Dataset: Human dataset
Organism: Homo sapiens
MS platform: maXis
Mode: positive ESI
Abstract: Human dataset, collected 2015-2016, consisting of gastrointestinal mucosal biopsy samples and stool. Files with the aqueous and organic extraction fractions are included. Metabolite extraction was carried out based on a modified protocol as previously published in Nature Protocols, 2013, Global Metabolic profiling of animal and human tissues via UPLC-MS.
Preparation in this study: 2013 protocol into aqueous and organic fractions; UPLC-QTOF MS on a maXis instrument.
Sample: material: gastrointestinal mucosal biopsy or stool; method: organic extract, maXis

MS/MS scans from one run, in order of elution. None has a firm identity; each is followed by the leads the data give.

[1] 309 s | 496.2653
125.0008 = 7, 184.0723 = 100, 185.0761 = 10, 311.2564 = 16 [C19H35O3+]
ID: Tentatively the lipid LPS 16:1 (C22H42NO9P, [M+H]+).

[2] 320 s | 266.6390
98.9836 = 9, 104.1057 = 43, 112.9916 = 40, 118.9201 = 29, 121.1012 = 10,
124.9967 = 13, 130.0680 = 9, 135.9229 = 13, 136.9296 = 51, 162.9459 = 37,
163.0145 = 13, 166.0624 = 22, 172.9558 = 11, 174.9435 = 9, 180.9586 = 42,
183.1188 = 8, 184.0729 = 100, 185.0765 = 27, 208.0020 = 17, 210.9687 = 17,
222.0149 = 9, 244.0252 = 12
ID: No confident formula. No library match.

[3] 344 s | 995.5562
104.1040 = 21, 106.0490 = 20 [C3H8NO3+], 155.0094 = 25 [C3H8O5P+], 184.0730 = 100, 185.0749 = 11,
239.2425 = 10, 260.0471 = 9, 313.2728 = 100 [C19H37O3+], 314.2761 = 25, 326.2685 = 10 [C19H36NO3+],
393.2377 = 34, 394.2421 = 11, 480.2706 = 28, 481.2682 = 9, 496.3391 = 72,
497.3423 = 21, 498.2824 = 31, 499.2825 = 9, 508.3346 = 9, 518.3173 = 8,
531.3186 = 9, 808.5795 = 7
ID: Tentatively the lipid LPS 16:0 (C22H44NO9P, [2M+H]+). This ion alone may not settle the call.

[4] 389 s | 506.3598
104.1061 = 37 [C5H14NO+], 124.9995 = 41 [C2H6O4P+], 166.0613 = 14 [C5H13NO3P+], 181.0260 = 35 [C5H10O5P+], 184.0729 = 100,
185.0755 = 6, 240.1001 = 34, 241.1030 = 6, 247.2396 = 5 [C18H31+], 308.2936 = 4 [C20H38NO+],
367.2830 = 53, 368.2867 = 9, 506.3589 = 90 [precursor]
ID: Tentatively the lipid LPC O-18:2 (C26H52NO6P, [M+H]+).

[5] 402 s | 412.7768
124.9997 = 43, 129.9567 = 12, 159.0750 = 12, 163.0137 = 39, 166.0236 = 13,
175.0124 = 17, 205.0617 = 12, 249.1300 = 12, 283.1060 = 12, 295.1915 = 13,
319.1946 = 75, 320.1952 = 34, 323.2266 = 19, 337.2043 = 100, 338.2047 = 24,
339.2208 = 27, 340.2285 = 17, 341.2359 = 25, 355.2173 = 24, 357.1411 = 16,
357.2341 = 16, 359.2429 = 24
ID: Fragments with one fitting formula: 159.0750 C6H11N2O3+. No confident formula. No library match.

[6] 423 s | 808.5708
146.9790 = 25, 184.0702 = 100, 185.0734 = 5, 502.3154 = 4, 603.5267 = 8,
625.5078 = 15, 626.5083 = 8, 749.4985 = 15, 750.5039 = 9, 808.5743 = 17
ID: Ion formula probably C42H83NO11P+. This spectrum alone may not be enough to confirm it.

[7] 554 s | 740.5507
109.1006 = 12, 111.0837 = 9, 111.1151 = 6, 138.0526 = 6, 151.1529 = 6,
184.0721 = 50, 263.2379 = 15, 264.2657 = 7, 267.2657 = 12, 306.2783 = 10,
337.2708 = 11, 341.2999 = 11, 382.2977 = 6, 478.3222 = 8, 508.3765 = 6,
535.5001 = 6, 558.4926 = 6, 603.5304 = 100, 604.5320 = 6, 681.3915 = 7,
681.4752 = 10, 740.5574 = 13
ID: Neutral losses: C3H9N to 681.4752. Fragments with one fitting formula: 109.1006 C8H13+. No confident formula. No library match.

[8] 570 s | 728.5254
121.0980 = 19, 123.1107 = 14, 133.0940 = 16, 135.1078 = 24, 184.0647 = 43,
247.2344 = 14, 266.2720 = 14, 305.2699 = 12 [C20H35NO+•], 307.2889 = 13, 337.2601 = 88 [C20H35NO3+•],
338.2622 = 40, 339.2741 = 100, 340.2798 = 17, 365.2877 = 13 [C19H41O6+], 390.2597 = 19,
392.2708 = 34 [C27H36O2+•], 506.3280 = 22, 508.3391 = 13, 585.5028 = 13 [C35H69O6+], 587.5069 = 21,
591.5074 = 13, 726.5001 = 12
ID: Tentatively the lipid HexCer 32:0;O4 (C38H75NO10, [M+Na]+). This ion alone may not settle the call.

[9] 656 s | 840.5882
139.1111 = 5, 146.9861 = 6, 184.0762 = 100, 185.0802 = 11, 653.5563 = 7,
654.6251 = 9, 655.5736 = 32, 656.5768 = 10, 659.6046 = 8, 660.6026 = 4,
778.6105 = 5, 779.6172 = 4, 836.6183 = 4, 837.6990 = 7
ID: Ion formula probably C50H83NO7P+.
